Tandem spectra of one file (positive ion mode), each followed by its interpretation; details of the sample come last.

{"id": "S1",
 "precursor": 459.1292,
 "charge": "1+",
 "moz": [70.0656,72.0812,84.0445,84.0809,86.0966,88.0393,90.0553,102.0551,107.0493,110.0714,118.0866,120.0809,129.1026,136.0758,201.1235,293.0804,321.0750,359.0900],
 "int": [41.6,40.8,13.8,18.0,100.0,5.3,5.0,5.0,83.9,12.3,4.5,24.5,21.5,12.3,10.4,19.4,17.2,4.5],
 "ion": ["C4H8N+","C4H10N+","C4H6NO+","C5H10N+","C5H12N+","C3H6NO2+","C3H8NO2+","C4H8NO2+","C7H7O+","C5H8N3+","C5H12NO2+","C8H10N+","C6H13N2O+","C8H10NO+","C9H17N2O3+","","C11H17N2O7S+ (loss of C5H6N4O)","C14H19N2O7S+ (loss of C2H4N4O)"]}
Call: Tentative composition C16H23N6O8S+. The call may need more than this one scan. (p = 0.57). Retention 170 s.
Candidates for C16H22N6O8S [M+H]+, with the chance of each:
CSc1nc(NC(=O)NC(C(=O)O)C(C)O)c2ncn(C3OC(CO)C(O)C3O)c2n1 0.24
other 0.76

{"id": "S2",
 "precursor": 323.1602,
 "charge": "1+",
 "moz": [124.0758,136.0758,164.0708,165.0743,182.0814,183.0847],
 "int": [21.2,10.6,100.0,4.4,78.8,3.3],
 "ion": ["C7H10NO+ (loss of C9H13NO4)","C8H10NO+ (loss of C8H13NO4)","C9H10NO2+ (loss of C7H13NO3)","","C9H12NO3+ (loss of C7H11NO2)",""]}
Call: Tentative composition C16H23N2O5+. (p = 0.51). Retention 171 s.

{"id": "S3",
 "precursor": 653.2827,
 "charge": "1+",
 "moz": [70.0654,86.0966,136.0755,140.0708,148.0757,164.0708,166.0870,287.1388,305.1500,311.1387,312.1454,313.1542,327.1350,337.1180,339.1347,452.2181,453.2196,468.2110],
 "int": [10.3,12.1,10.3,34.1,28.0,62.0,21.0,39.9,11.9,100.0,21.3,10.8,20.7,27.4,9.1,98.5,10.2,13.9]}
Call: Small ions: 166.0870 C9H12NO2+, 140.0708 C7H10NO2+, 86.0966 C5H12N+, 70.0654 C4H8N+. Retention 171 s.

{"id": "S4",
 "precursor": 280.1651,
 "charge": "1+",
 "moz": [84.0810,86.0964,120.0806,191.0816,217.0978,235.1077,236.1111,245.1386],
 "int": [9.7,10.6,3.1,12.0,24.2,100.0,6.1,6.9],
 "ion": ["C5H10N+ (loss of C9H12N2O3)","C5H12N+ (loss of C9H10N2O3)","","C10H11N2O2+ (loss of C4H11NO)","C12H13N2O2+ (loss of C2H9NO)","C12H15N2O3+ (loss of C2H7N)","",""]}
Call: Tentative composition C14H22N3O3+. (p = 0.66). Retention 172 s.

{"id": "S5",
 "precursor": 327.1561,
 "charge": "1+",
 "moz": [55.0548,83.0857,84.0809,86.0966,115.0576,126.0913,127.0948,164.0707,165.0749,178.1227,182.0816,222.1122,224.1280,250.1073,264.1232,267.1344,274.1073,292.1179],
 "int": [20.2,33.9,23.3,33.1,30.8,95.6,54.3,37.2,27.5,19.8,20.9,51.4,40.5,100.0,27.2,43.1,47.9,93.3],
 "ion": ["C4H7+","C6H11+","C5H10N+","C5H12N+","","C7H12NO+","","C9H10NO2+ (loss of C6H13NO4)","","C11H16NO+ (loss of C4H7NO5)","C9H12NO3+ (loss of C6H11NO3)","C12H16NO3+ (loss of C3H7NO3)","C12H18NO3+ (loss of C3H5NO3)","C13H16NO4+ (loss of C2H7NO2)","C14H18NO4+ (loss of CH5NO2)","C13H19N2O4+ (loss of C2H4O2)","C15H16NO4+ (loss of 2 H2O + NH3)","C15H18NO5+ (loss of H2O + NH3)"]}
Call: Tentative composition C15H23N2O6+. (p = 0.50). Retention 172 s.

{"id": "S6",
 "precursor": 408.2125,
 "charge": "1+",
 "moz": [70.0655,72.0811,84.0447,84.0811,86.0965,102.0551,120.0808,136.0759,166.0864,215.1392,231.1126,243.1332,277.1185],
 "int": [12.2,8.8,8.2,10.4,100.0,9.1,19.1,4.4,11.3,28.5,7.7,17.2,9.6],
 "ion": ["C4H8N+","C4H10N+","C4H6NO+","C5H10N+","C5H12N+","C4H8NO2+","C8H10N+","C8H10NO+","C9H12NO2+","C10H19N2O3+ (loss of C10H11NO3)","C13H15N2O2+ (loss of C7H15NO4)","C11H19N2O4+ (loss of C9H11NO2)","C14H17N2O4+ (loss of C6H13NO2)"]}
Call: [M+H]+ of C20H29N3O6; a weak lead is Ile-Glu-Phe, CCC(C)C(N)C(=O)NC(CCC(=O)O)C(=O)NC(Cc1ccccc1)C(=O)O or something close to it. (p = 0.52). Retention 173 s.
Candidates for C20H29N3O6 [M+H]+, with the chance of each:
Ile-Glu-Phe, CCC(C)C(N)C(=O)NC(CCC(=O)O)C(=O)NC(Cc1ccccc1)C(=O)O 0.34
Leu-Glu-Phe, CC(C)CC(N)C(=O)NC(CCC(=O)O)C(=O)NC(Cc1ccccc1)C(=O)O 0.09
Glu-Ile-Phe, CCC(C)C(NC(=O)C(N)CCC(=O)O)C(=O)NC(Cc1ccccc1)C(=O)O 0.04
other 0.53

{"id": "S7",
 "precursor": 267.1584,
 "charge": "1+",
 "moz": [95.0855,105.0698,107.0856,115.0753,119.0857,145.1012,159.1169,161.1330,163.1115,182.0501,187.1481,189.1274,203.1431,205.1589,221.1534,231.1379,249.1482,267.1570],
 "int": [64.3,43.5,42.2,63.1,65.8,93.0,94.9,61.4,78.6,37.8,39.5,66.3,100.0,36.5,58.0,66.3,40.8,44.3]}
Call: Losses from the precursor: H2O to 249.1482, 2 H2O to 231.1379, CH2O2 to 221.1534, CH2O2 + H2O to 203.1431. Small ions: 161.1330 C12H17+, 159.1169 C12H15+, 145.1012 C11H13+, 119.0857 C9H11+, 107.0856 C8H11+, 105.0698 C8H9+, 95.0855 C7H11+. Retention 176 s.

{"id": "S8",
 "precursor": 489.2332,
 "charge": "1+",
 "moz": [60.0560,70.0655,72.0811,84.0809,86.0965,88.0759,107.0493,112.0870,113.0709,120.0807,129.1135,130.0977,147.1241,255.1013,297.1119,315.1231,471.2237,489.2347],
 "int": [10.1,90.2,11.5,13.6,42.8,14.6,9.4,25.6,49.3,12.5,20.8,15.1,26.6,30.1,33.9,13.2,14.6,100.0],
 "ion": ["","C4H8N+","C4H10N+","C5H10N+","C5H12N+","C4H10NO+","C7H7O+","C5H10N3+","C5H9N2O+","C8H10N+","C5H13N4+","C5H12N3O+","C5H15N4O+","C16H15O3+","C18H17O4+ (loss of C6H16N4O3)","C18H19O5+ (loss of C6H14N4O2)","C24H31N4O6+ (loss of H2O)","precursor"]}
Call: Ion C24H33N4O7+, likely [M+H]+ of C24H32N4O7; structure open. A better scan would help confirm this. (p = 0.81). Retention 176 s.
